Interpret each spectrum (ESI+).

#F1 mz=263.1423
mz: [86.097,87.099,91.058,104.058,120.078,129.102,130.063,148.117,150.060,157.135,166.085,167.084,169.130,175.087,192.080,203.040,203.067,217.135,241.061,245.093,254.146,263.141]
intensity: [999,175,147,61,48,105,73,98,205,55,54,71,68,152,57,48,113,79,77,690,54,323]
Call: C11H23N2O3S+; most likely C11H22N2O3S as [M+H]+. No structure assigned. Eluted at 1.1 min.

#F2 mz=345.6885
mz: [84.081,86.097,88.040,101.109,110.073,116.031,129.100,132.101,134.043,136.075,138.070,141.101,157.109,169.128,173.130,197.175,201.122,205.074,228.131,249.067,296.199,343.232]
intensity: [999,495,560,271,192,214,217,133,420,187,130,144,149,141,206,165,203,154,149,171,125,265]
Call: Small ions: 88.040 C3H6NO2+, 86.097 C5H12N+, 84.081 C5H10N+. Often a marker: 86.097 (leucine or isoleucine immonium), 84.081 (lysine or pipecolate immonium); isomers are possible. Eluted at 1.1 min.

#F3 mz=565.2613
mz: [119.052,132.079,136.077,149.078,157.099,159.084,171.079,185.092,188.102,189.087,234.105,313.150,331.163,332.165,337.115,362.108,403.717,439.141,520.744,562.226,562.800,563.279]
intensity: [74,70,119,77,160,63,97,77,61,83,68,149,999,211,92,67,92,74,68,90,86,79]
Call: C25H37N6O9+; most likely C25H36N6O9 as [M+H]+. No structure assigned. A better scan would help confirm this. Eluted at 1.1 min.
Chance of each structure for C25H36N6O9 [M+H]+: CC(N)C(=O)NC(Cc1ccc(O)cc1)C(=O)N1CCCC1C(=O)NC(CO)C(=O)NCC(=O)NC(C)C(=O)O (in silico) 9% | CC(NC(=O)CNC(=O)C(CO)NC(=O)C1CCCN1C(=O)C(C)NC(=O)C(N)Cc1ccc(O)cc1)C(=O)O (in silico) 3% | something else 88%

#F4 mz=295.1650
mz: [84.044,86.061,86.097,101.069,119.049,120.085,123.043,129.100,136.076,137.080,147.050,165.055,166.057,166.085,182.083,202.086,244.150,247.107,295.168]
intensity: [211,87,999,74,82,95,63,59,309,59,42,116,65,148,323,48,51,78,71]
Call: [M+H]+ of C15H22N2O4; a weak lead is H-Leu-Tyr-OH, CC(C)CC(N)C(=O)NC(Cc1ccc(O)cc1)C(=O)O or something close to it. Likely class: Carboxylic acids and derivatives. Eluted at 1.1 min.
Chance of each structure for C15H22N2O4 [M+H]+: H-Leu-Tyr-OH, CC(C)CC(N)C(=O)NC(Cc1ccc(O)cc1)C(=O)O 53% | Ile-Tyr, CCC(C)C(N)C(=O)NC(Cc1ccc(O)cc1)C(=O)O 9% | something else 38%

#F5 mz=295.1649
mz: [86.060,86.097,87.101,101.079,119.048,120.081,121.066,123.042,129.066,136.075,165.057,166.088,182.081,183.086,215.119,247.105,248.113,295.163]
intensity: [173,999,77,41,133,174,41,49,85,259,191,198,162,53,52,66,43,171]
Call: [M+H]+ of C15H22N2O4; a weak lead is H-Leu-Tyr-OH, CC(C)CC(N)C(=O)NC(Cc1ccc(O)cc1)C(=O)O or something close to it. Likely class: Carboxylic acids and derivatives. Eluted at 1.1 min.
Chance of each structure for C15H22N2O4 [M+H]+: H-Leu-Tyr-OH, CC(C)CC(N)C(=O)NC(Cc1ccc(O)cc1)C(=O)O 63% | Ile-Tyr, CCC(C)C(N)C(=O)NC(Cc1ccc(O)cc1)C(=O)O 12% | something else 25%

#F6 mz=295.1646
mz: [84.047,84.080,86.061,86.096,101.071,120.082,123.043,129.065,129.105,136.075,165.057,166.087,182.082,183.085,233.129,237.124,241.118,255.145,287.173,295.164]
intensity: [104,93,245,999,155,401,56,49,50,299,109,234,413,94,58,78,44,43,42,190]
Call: [M+H]+ of C15H22N2O4; a weak lead is H-Leu-Tyr-OH, CC(C)CC(N)C(=O)NC(Cc1ccc(O)cc1)C(=O)O or something close to it. Eluted at 1.2 min.
Chance of each structure for C15H22N2O4 [M+H]+: H-Leu-Tyr-OH, CC(C)CC(N)C(=O)NC(Cc1ccc(O)cc1)C(=O)O 64% | Ile-Tyr, CCC(C)C(N)C(=O)NC(Cc1ccc(O)cc1)C(=O)O 12% | something else 24%

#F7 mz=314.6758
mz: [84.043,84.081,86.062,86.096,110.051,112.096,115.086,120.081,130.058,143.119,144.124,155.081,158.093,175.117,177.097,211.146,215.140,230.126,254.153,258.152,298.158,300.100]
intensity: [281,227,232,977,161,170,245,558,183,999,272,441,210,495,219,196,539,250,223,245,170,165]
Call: Small ions: 86.096 C5H12N+, 84.081 C5H10N+. Often a marker: 86.096 (leucine or isoleucine immonium), 84.081 (lysine or pipecolate immonium); isomers are possible. Eluted at 1.2 min.

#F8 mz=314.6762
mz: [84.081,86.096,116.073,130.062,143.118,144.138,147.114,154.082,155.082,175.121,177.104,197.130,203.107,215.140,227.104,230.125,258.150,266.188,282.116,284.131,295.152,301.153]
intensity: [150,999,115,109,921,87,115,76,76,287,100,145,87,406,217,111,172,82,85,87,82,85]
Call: Small ions: 86.096 C5H12N+, 84.081 C5H10N+. Often a marker: 86.096 (leucine or isoleucine immonium), 84.081 (lysine or pipecolate immonium); isomers are possible. Eluted at 1.2 min.

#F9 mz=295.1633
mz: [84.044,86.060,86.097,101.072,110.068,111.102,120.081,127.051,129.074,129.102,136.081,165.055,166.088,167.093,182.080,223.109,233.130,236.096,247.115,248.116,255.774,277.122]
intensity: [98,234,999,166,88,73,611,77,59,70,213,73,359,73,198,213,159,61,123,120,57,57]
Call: [M+H]+ of C15H22N2O4; a weak lead is H-Tyr-Leu-OH, CC(C)CC(NC(=O)C(N)Cc1ccc(O)cc1)C(=O)O or something close to it. Likely class: Carboxylic acids and derivatives. A better scan would help confirm this. Eluted at 1.2 min.
Chance of each structure for C15H22N2O4 [M+H]+: H-Tyr-Leu-OH, CC(C)CC(NC(=O)C(N)Cc1ccc(O)cc1)C(=O)O 13% | H-Tyr-Ile-OH, CCC(C)C(NC(=O)C(N)Cc1ccc(O)cc1)C(=O)O 7% | something else 80%

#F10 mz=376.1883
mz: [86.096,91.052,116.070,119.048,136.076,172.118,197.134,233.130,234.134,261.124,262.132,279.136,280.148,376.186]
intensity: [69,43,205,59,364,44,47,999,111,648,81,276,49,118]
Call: [M+H]+ of C19H25N3O5; probably Pro-Tyr-Pro, O=C(NC(Cc1ccc(O)cc1)C(=O)N1CCCC1C(=O)O)C1CCCN1 or a near isomer. Eluted at 1.2 min.
Chance of each structure for C19H25N3O5 [M+H]+: Pro-Tyr-Pro, O=C(NC(Cc1ccc(O)cc1)C(=O)N1CCCC1C(=O)O)C1CCCN1 72% | something else 28%

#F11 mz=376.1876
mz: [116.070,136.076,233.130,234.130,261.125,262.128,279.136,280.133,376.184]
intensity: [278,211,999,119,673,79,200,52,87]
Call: [M+H]+ of C19H25N3O5; probably Pro-Tyr-Pro, O=C(NC(Cc1ccc(O)cc1)C(=O)N1CCCC1C(=O)O)C1CCCN1 or a near isomer. Eluted at 1.2 min.
Chance of each structure for C19H25N3O5 [M+H]+: Pro-Tyr-Pro, O=C(NC(Cc1ccc(O)cc1)C(=O)N1CCCC1C(=O)O)C1CCCN1 74% | something else 26%

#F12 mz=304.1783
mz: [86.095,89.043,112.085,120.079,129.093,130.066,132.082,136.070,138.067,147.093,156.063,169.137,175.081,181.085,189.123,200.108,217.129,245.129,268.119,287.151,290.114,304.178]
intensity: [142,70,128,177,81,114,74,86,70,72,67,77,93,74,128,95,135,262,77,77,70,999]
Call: Mass differences fit NH3 to 287.151. Tentative composition C15H22N5O2+. A better scan would help confirm this. Eluted at 1.2 min.

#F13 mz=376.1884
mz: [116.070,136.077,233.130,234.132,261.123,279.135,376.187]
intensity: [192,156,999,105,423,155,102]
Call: [M+H]+ of C19H25N3O5; probably Pro-Tyr-Pro, O=C(NC(Cc1ccc(O)cc1)C(=O)N1CCCC1C(=O)O)C1CCCN1 or a near isomer. Eluted at 1.2 min.
Chance of each structure for C19H25N3O5 [M+H]+: Pro-Tyr-Pro, O=C(NC(Cc1ccc(O)cc1)C(=O)N1CCCC1C(=O)O)C1CCCN1 74% | something else 26%

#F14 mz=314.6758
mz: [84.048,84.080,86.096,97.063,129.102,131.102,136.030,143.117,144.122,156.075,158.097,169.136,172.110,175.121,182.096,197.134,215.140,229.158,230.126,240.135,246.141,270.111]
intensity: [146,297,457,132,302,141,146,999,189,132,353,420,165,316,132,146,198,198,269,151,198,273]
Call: Small ions: 86.096 C5H12N+, 84.080 C5H10N+. Often a marker: 86.096 (leucine or isoleucine immonium), 84.080 (lysine or pipecolate immonium); isomers are possible. Eluted at 1.2 min.

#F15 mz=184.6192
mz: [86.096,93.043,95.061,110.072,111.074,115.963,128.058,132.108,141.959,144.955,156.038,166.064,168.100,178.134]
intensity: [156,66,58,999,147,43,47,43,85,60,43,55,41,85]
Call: Unknown. Eluted at 1.2 min.

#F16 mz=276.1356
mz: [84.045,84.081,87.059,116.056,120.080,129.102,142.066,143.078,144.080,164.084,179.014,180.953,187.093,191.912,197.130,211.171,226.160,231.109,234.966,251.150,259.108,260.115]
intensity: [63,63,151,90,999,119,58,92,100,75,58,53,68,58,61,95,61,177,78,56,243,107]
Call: C14H18N3O3+; most likely C14H17N3O3 as [M+H]+. No structure assigned. A better scan would help confirm this. Eluted at 1.2 min.

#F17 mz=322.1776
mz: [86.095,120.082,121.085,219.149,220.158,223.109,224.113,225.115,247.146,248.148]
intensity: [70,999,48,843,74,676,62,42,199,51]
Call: Mass differences fit C2H5NO2 to 247.146. [M+H]+ of C16H23N3O4; probably Val-Phe-Gly, CC(C)C(N)C(=O)NC(Cc1ccccc1)C(=O)NCC(=O)O or a near isomer. Likely class: Polypeptides. Eluted at 1.2 min.
Chance of each structure for C16H23N3O4 [M+H]+: Val-Phe-Gly, CC(C)C(N)C(=O)NC(Cc1ccccc1)C(=O)NCC(=O)O 78% | something else 22%

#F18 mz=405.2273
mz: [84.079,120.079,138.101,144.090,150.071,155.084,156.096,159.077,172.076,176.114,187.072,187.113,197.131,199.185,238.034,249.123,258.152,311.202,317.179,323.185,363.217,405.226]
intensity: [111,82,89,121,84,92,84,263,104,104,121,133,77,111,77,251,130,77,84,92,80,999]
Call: Mass differences fit C2H2O to 363.217. Eluted at 1.3 min.

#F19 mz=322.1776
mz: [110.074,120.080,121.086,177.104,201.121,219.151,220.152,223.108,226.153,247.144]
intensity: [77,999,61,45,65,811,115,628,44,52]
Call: [M+H]+ of C16H23N3O4; probably Val-Phe-Gly, CC(C)C(N)C(=O)NC(Cc1ccccc1)C(=O)NCC(=O)O or a near isomer. Eluted at 1.3 min.
Chance of each structure for C16H23N3O4 [M+H]+: Val-Phe-Gly, CC(C)C(N)C(=O)NC(Cc1ccccc1)C(=O)NCC(=O)O 76% | something else 24%

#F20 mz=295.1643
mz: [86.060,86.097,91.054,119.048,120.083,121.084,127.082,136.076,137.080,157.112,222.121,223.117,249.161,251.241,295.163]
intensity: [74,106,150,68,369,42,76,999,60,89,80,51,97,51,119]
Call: [M+H]+ of C15H22N2O4; a weak lead is H-Tyr-Leu-OH, CC(C)CC(NC(=O)C(N)Cc1ccc(O)cc1)C(=O)O or something close to it. Likely class: Carboxylic acids and derivatives. A better scan would help confirm this. Eluted at 1.3 min.
Chance of each structure for C15H22N2O4 [M+H]+: H-Tyr-Leu-OH, CC(C)CC(NC(=O)C(N)Cc1ccc(O)cc1)C(=O)O 9% | H-Tyr-Ile-OH, CCC(C)C(NC(=O)C(N)Cc1ccc(O)cc1)C(=O)O 8% | CCCCC(NC(=O)C(N)Cc1ccc(O)cc1)C(=O)O 4% | something else 79%

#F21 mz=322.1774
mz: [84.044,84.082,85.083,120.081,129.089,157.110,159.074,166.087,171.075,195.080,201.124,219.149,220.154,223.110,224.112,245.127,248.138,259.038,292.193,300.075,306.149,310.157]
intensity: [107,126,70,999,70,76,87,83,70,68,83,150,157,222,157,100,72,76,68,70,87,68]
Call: [M+H]+ of C16H23N3O4; a weak lead is Val-Phe-Gly, CC(C)C(N)C(=O)NC(Cc1ccccc1)C(=O)NCC(=O)O or something close to it. A better scan would help confirm this. Eluted at 1.3 min.
Chance of each structure for C16H23N3O4 [M+H]+: Val-Phe-Gly, CC(C)C(N)C(=O)NC(Cc1ccccc1)C(=O)NCC(=O)O 65% | Phe-Val-Gly, CC(C)C(NC(=O)C(N)Cc1ccccc1)C(=O)NCC(=O)O 4% | something else 31%

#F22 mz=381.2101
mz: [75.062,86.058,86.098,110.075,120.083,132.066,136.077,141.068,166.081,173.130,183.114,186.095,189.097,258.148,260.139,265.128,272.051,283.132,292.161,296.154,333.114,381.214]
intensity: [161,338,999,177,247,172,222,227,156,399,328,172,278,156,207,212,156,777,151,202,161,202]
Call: Small ions: 136.077 C8H10NO+, 132.066 C5H10NO3+. Often a marker: 136.077 (tyrosine immonium); isomers are possible. Eluted at 1.3 min.

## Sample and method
Study organism: Homo sapiens
Acquired on: maXis
Sample metadata: extract: SPE, 100% methanol elution; strain: Lactobacillus crispatus MV-3A-US; medium: brain heart infusion broth; method: C18 reverse phase, positive ESI, maXis Impact HD; setting: aerobic; material: culture supernatant
Study: HMP cultures full set
Keywords: bacteria, cultures, gut
